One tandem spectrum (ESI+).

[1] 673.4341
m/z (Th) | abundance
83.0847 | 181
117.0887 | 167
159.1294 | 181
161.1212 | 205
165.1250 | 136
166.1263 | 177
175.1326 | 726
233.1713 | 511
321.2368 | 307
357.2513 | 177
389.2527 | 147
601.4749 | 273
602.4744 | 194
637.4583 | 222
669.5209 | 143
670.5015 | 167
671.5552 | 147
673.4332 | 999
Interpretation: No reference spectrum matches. No confident formula. By mass alone: 83.0847 C6H11+. RT 12.6 min.

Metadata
Study organism: Sediment community
MS platform: maXis
Study design: Standards and controls accompanying a study of the metabolome of Belizean sediment. The runs include pure compound standards, a resin blank and sediment extracts made with different solvents.
Extract: methanol
Material: sediment extract
Method: maXis
Title: Standards and Controls Relating to Belizean Sediment Metabolome Analysis
Tags: Sediment metabolome
